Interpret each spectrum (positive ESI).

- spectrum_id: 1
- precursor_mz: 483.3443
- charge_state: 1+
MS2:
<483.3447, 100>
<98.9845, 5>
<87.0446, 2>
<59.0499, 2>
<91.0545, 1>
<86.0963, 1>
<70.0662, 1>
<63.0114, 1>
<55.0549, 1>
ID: Small ions: 91.0545 C7H7+, 87.0446 C4H7O2+, 86.0963 C5H12N+, 59.0499 C3H7O+, 55.0549 C4H7+. Often a marker: 91.0545 (benzyl or tropylium), 86.0963 (leucine or isoleucine immonium); isomers are possible. tR 9.2 min. Energy setting: 60.

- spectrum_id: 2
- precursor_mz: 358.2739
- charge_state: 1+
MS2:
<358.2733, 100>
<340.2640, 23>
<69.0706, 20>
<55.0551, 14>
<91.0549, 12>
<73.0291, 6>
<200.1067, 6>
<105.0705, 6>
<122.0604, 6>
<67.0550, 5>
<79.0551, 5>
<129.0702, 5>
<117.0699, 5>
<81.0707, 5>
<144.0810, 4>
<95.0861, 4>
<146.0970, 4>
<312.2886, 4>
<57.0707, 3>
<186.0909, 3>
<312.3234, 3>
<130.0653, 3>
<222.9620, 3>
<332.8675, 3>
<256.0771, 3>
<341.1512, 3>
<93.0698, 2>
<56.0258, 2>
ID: Mass differences fit H2O to 340.2640. Small ions: 146.0970 C10H12N+, 144.0810 C10H10N+, 130.0653 C9H8N+, 129.0702 C10H9+, 122.0604 C7H8NO+, 117.0699 C9H9+, 105.0705 C8H9+, 95.0861 C7H11+, 93.0698 C7H9+, 91.0549 C7H7+, 81.0707 C6H9+, 73.0291 C3H5O2+, 69.0706 C5H9+, 67.0550 C5H7+. Often a marker: 91.0549 (benzyl or tropylium); isomers are possible. tR 10.6 min. Energy setting: 60.

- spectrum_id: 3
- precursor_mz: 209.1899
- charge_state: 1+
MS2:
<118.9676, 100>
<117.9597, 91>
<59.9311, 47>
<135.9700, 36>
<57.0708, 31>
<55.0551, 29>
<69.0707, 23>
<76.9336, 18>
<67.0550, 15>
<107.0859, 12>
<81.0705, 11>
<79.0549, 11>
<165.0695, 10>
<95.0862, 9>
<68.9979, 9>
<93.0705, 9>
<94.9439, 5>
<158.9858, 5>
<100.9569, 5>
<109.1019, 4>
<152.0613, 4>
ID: Ion formula probably C14H25O+. Much of the strong signal is not assigned to this ion. The spectrum may be mixed. tR 9.4 min. Energy setting: 60.

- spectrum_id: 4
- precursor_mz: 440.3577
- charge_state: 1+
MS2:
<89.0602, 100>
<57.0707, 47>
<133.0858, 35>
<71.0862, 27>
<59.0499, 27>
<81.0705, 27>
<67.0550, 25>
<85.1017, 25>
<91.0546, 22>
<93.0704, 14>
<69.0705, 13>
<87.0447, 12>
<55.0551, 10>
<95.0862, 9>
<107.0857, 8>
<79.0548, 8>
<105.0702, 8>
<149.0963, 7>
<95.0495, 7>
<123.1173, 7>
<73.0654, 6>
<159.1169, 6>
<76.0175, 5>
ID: [M+NH4]+ of C22H46O7; a weak lead is CCCCCCCCCCOCCOCCOCCOCCOCCOCCO or something close to it. Confidence 0.60. tR 8.5 min. Energy setting: 60.
Candidates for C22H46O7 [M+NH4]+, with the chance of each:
- CCCCCCCCCCOCCOCCOCCOCCOCCOCCO (60%)
- other (40%)
Peak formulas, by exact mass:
- m/z 159.1169 C12H15+
- m/z 149.0963 C10H13O+
- m/z 133.0858 C6H13O3+
- m/z 123.1173 C9H15+
- m/z 107.0857 C8H11+
- m/z 105.0702 C8H9+
- m/z 95.0862 C7H11+
- m/z 95.0495 C6H7O+
- m/z 93.0704 C7H9+
- m/z 91.0546 C7H7+
- m/z 89.0602 C4H9O2+
- m/z 87.0447 C4H7O2+
- m/z 85.1017 C6H13+
- m/z 81.0705 C6H9+
- m/z 79.0548 C6H7+
- m/z 73.0654 C4H9O+
- m/z 71.0862 C5H11+
- m/z 69.0705 C5H9+
- m/z 67.0550 C5H7+
- m/z 59.0499 C3H7O+
- m/z 57.0707 C4H9+
- m/z 55.0551 C4H7+

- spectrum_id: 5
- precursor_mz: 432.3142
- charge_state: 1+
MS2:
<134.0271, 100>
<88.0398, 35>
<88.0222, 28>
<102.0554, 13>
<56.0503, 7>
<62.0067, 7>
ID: Candidate ion formulas, none certain: C23H46NO4S+, score 0.87. Top candidate: [M+H]+ of C23H45NO4S. Under C23H46NO4S+: main product ions: 134.0271 C4H8NO2S+, 102.0554 C4H8NO2+, 88.0398 C3H6NO2+, 88.0222 C3H6NS+, 62.0067 CH4NS+, 56.0503 C3H6N+. tR 9.1 min. Energy setting: 60.

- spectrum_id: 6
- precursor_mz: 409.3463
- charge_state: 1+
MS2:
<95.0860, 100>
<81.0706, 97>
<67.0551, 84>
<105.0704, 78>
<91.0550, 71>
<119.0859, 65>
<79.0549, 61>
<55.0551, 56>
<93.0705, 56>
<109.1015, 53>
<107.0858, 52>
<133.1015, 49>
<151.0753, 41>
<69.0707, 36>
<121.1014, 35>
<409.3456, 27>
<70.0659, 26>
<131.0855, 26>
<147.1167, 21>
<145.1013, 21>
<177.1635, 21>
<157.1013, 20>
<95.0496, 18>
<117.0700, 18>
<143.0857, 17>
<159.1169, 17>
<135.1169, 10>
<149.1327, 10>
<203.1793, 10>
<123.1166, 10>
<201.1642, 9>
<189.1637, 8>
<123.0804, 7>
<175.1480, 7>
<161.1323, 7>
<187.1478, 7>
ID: Small ions: 157.1013 C12H13+, 149.1327 C11H17+, 145.1013 C11H13+, 143.0857 C11H11+, 133.1015 C10H13+, 123.0804 C8H11O+, 121.1014 C9H13+, 119.0859 C9H11+, 117.0700 C9H9+, 109.1015 C8H13+, 107.0858 C8H11+, 105.0704 C8H9+, 95.0860 C7H11+, 95.0496 C6H7O+, 93.0705 C7H9+, 91.0550 C7H7+, 81.0706 C6H9+, 79.0549 C6H7+, 70.0659 C4H8N+, 69.0707 C5H9+. Often a marker: 91.0550 (benzyl or tropylium), 70.0659 (proline immonium); isomers are possible. tR 10.7 min. Energy setting: 60.

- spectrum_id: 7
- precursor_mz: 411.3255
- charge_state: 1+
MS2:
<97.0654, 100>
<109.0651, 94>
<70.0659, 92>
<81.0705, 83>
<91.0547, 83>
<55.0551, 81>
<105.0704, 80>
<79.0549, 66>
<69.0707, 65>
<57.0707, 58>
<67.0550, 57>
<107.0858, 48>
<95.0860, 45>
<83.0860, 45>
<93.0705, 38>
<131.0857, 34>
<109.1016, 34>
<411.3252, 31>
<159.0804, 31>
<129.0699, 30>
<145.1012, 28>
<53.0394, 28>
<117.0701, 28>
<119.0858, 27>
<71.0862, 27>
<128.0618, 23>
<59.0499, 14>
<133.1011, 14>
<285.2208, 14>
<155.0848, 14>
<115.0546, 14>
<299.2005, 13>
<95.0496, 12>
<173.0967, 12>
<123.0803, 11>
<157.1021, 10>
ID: Small ions: 157.1021 C12H13+, 131.0857 C10H11+, 119.0858 C9H11+, 117.0701 C9H9+, 115.0546 C9H7+, 109.1016 C8H13+, 109.0651 C7H9O+, 107.0858 C8H11+, 105.0704 C8H9+, 97.0654 C6H9O+, 95.0860 C7H11+, 95.0496 C6H7O+, 93.0705 C7H9+, 91.0547 C7H7+, 83.0860 C6H11+, 81.0705 C6H9+, 79.0549 C6H7+, 71.0862 C5H11+, 70.0659 C4H8N+, 69.0707 C5H9+, 67.0550 C5H7+. Often a marker: 91.0547 (benzyl or tropylium), 70.0659 (proline immonium); isomers are possible. tR 10.5 min. Energy setting: 60.

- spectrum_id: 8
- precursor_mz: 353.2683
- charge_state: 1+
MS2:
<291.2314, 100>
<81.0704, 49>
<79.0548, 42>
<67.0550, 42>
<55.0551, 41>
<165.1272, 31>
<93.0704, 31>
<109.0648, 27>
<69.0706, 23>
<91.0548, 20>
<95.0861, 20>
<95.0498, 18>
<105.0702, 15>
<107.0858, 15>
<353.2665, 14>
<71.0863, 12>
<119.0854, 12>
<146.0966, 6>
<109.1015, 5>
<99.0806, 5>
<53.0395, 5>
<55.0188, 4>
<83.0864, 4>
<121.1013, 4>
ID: Likely formula C21H36O4 ([M+H]+, ion C21H37O4+). Confidence 0.87. tR 10.9 min. Energy setting: 60.
Candidates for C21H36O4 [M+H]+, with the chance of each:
- CCCCCc1cc(C)c(CCCCCCCCC(=O)OCCO)o1 (in silico) (10%)
- CCCCc1oc(CCCCCCCCC(=O)OCCO)c(C)c1C (in silico) (3%)
- other (87%)
Peak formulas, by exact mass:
- m/z 353.2665 C21H37O4+ (precursor)
- m/z 165.1272 C11H17O+
- m/z 121.1013 C9H13+
- m/z 119.0854 C9H11+
- m/z 109.1015 C8H13+
- m/z 109.0648 C7H9O+
- m/z 107.0858 C8H11+
- m/z 105.0702 C8H9+
- m/z 99.0806 C6H11O+
- m/z 95.0861 C7H11+
- m/z 95.0498 C6H7O+
- m/z 93.0704 C7H9+
- m/z 91.0548 C7H7+
- m/z 83.0864 C6H11+
- m/z 81.0704 C6H9+
- m/z 79.0548 C6H7+
- m/z 71.0863 C5H11+
- m/z 69.0706 C5H9+
- m/z 67.0550 C5H7+
- m/z 55.0551 C4H7+
- m/z 55.0188 C3H3O+
- m/z 53.0395 C4H5+

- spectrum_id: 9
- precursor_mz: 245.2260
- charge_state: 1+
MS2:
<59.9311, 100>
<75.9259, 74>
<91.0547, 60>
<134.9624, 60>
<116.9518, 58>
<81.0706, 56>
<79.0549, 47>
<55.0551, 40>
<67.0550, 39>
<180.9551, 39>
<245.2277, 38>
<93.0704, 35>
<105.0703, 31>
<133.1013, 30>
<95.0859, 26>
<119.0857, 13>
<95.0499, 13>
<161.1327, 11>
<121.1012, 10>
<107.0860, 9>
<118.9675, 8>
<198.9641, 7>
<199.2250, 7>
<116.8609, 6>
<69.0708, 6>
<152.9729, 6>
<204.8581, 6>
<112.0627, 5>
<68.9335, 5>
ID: Ion formula probably C18H29+. Confidence 0.79. tR 10.6 min. Energy setting: 60.
Peak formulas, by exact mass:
- m/z 245.2277 C18H29+ (precursor)
- m/z 161.1327 C12H17+
- m/z 133.1013 C10H13+
- m/z 121.1012 C9H13+
- m/z 119.0857 C9H11+
- m/z 107.0860 C8H11+
- m/z 105.0703 C8H9+
- m/z 95.0859 C7H11+
- m/z 93.0704 C7H9+
- m/z 91.0547 C7H7+
- m/z 81.0706 C6H9+
- m/z 79.0549 C6H7+
- m/z 69.0708 C5H9+
- m/z 67.0550 C5H7+
- m/z 55.0551 C4H7+

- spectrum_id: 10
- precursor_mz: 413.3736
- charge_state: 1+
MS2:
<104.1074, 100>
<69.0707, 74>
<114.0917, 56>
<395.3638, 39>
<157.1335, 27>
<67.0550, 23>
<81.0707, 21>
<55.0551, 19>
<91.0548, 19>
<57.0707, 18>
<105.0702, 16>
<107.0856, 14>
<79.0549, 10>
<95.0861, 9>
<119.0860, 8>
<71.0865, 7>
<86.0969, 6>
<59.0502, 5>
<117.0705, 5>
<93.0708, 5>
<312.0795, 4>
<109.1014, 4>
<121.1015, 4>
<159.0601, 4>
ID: Ion formula probably C24H49N2O3+. Another ion of the same compound would help confirm this. Confidence 0.82. tR 10.8 min. Energy setting: 60.
Peak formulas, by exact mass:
- m/z 395.3638 C24H47N2O2+
- m/z 157.1335 C8H17N2O+
- m/z 121.1015 C9H13+
- m/z 119.0860 C9H11+
- m/z 117.0705 C9H9+
- m/z 114.0917 C6H12NO+
- m/z 109.1014 C8H13+
- m/z 107.0856 C8H11+
- m/z 105.0702 C8H9+
- m/z 104.1074 C5H14NO+
- m/z 95.0861 C7H11+
- m/z 93.0708 C7H9+
- m/z 91.0548 C7H7+
- m/z 86.0969 C5H12N+
- m/z 81.0707 C6H9+
- m/z 79.0549 C6H7+
- m/z 71.0865 C5H11+
- m/z 69.0707 C5H9+
- m/z 67.0550 C5H7+
- m/z 59.0502 C3H7O+
- m/z 57.0707 C4H9+
- m/z 55.0551 C4H7+

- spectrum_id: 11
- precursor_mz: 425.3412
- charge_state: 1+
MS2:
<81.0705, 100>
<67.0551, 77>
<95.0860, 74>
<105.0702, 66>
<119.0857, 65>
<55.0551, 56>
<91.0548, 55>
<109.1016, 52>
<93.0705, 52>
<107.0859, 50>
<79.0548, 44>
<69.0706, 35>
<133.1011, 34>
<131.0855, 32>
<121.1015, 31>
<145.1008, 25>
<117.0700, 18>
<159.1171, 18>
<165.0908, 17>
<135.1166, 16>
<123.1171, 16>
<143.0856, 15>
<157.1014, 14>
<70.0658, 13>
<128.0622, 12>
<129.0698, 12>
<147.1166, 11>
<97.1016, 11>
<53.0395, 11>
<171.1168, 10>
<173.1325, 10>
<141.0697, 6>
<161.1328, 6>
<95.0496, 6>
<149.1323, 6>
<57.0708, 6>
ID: Small ions: 161.1328 C12H17+, 159.1171 C12H15+, 157.1014 C12H13+, 143.0856 C11H11+, 123.1171 C9H15+, 121.1015 C9H13+, 119.0857 C9H11+, 117.0700 C9H9+, 109.1016 C8H13+, 107.0859 C8H11+, 105.0702 C8H9+, 97.1016 C7H13+, 95.0860 C7H11+, 95.0496 C6H7O+, 93.0705 C7H9+, 91.0548 C7H7+, 81.0705 C6H9+, 79.0548 C6H7+, 70.0658 C4H8N+, 69.0706 C5H9+. Often a marker: 91.0548 (benzyl or tropylium); isomers are possible. tR 11.0 min. Energy setting: 60.

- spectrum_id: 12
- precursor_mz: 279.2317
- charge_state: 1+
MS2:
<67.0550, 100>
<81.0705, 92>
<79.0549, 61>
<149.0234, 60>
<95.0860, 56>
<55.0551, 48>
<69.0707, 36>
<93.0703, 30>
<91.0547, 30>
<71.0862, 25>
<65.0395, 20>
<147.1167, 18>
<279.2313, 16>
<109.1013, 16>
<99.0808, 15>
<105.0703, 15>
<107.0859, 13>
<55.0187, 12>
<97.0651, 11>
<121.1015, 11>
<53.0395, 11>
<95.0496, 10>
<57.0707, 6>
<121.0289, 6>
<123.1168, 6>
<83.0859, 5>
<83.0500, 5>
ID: A weak lead: FA 18:2;O, C18H32O3, [M+H-H2O]+. Confidence 0.53. tR 8.9 min. Energy setting: 60.
Peak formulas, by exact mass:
- m/z 279.2313 C18H31O2+ (precursor)
- m/z 147.1167 C11H15+
- m/z 123.1168 C9H15+
- m/z 121.1015 C9H13+
- m/z 109.1013 C8H13+
- m/z 107.0859 C8H11+
- m/z 105.0703 C8H9+
- m/z 99.0808 C6H11O+
- m/z 97.0651 C6H9O+
- m/z 95.0860 C7H11+
- m/z 95.0496 C6H7O+
- m/z 93.0703 C7H9+
- m/z 91.0547 C7H7+
- m/z 83.0859 C6H11+
- m/z 83.0500 C5H7O+
- m/z 81.0705 C6H9+
- m/z 79.0549 C6H7+
- m/z 71.0862 C5H11+
- m/z 69.0707 C5H9+
- m/z 67.0550 C5H7+
- m/z 65.0395 C5H5+
- m/z 57.0707 C4H9+
- m/z 55.0551 C4H7+
- m/z 55.0187 C3H3O+
- m/z 53.0395 C4H5+

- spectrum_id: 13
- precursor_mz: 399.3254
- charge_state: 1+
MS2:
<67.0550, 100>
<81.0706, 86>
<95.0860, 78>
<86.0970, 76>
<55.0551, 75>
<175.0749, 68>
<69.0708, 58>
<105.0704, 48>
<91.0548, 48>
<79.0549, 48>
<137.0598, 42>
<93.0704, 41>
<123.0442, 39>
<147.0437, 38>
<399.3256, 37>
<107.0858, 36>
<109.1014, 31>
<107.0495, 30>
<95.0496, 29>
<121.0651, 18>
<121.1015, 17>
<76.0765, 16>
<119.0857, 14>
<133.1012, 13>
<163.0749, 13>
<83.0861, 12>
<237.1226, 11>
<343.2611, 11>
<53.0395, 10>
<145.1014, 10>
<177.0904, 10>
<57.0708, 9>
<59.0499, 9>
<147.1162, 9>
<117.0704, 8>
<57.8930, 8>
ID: Small ions: 145.1014 C11H13+, 123.0442 C7H7O2+, 121.1015 C9H13+, 121.0651 C8H9O+, 119.0857 C9H11+, 117.0704 C9H9+, 109.1014 C8H13+, 107.0858 C8H11+, 107.0495 C7H7O+, 105.0704 C8H9+, 95.0860 C7H11+, 95.0496 C6H7O+, 93.0704 C7H9+, 91.0548 C7H7+, 86.0970 C5H12N+, 83.0861 C6H11+, 81.0706 C6H9+, 79.0549 C6H7+. Often a marker: 91.0548 (benzyl or tropylium), 86.0970 (leucine or isoleucine immonium); isomers are possible. tR 9.7 min. Energy setting: 60.

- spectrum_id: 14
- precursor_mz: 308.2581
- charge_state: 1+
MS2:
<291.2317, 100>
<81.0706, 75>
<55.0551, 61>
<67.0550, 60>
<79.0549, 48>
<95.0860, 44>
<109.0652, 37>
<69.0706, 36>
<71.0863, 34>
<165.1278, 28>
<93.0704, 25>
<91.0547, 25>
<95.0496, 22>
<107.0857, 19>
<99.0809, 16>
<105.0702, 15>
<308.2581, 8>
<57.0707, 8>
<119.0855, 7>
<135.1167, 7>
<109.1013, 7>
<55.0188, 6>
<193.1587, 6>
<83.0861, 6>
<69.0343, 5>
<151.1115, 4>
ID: The ion is C19H34NO2+. Confidence 0.98. tR 9.7 min. Energy setting: 60.
Peak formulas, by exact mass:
- m/z 308.2581 C19H34NO2+ (precursor)
- m/z 193.1587 C13H21O+
- m/z 165.1278 C11H17O+
- m/z 151.1115 C10H15O+
- m/z 135.1167 C10H15+
- m/z 119.0855 C9H11+
- m/z 109.1013 C8H13+
- m/z 109.0652 C7H9O+
- m/z 107.0857 C8H11+
- m/z 105.0702 C8H9+
- m/z 99.0809 C6H11O+
- m/z 95.0860 C7H11+
- m/z 95.0496 C6H7O+
- m/z 93.0704 C7H9+
- m/z 91.0547 C7H7+
- m/z 83.0861 C6H11+
- m/z 81.0706 C6H9+
- m/z 79.0549 C6H7+
- m/z 71.0863 C5H11+
- m/z 69.0706 C5H9+
- m/z 69.0343 C4H5O+
- m/z 67.0550 C5H7+
- m/z 57.0707 C4H9+
- m/z 55.0551 C4H7+
- m/z 55.0188 C3H3O+

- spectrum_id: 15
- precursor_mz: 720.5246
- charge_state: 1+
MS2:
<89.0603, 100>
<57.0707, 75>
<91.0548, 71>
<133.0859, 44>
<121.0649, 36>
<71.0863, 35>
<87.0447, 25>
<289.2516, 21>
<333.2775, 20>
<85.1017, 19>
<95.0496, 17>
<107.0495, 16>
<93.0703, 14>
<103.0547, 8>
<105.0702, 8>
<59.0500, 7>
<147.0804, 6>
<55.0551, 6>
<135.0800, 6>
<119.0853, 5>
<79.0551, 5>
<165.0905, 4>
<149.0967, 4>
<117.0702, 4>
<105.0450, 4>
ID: Likely formula C38H70O11 ([M+NH4]+, ion C38H74NO11+). Confidence 0.87. tR 11.4 min. Energy setting: 60.
Candidates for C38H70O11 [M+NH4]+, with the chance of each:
- CCCCCCCCCCCCc1ccc(OCCOCCOCCOCCOCCOCCOCCOCCOCCOCCO)cc1 (in silico) (17%)
- other (83%)
Peak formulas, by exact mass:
- m/z 149.0967 C10H13O+
- m/z 147.0804 C10H11O+
- m/z 121.0649 C8H9O+
- m/z 119.0853 C9H11+
- m/z 117.0702 C9H9+
- m/z 107.0495 C7H7O+
- m/z 105.0702 C8H9+
- m/z 103.0547 C8H7+
- m/z 95.0496 C6H7O+
- m/z 93.0703 C7H9+
- m/z 91.0548 C7H7+
- m/z 87.0447 C4H7O2+
- m/z 85.1017 C6H13+
- m/z 79.0551 C6H7+
- m/z 71.0863 C5H11+
- m/z 59.0500 C3H7O+
- m/z 57.0707 C4H9+
- m/z 55.0551 C4H7+

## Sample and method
Organism: Rattus norvegicus
Acquired on: Thermo Q Exactive Orbitrap
Time: 2 weeks
Health: CCl4-induced liver fibrosis
Dose: 100 mg/kg body weight
Material: feces
Sample: concentration: 100 mg/kg (body weight)
Project: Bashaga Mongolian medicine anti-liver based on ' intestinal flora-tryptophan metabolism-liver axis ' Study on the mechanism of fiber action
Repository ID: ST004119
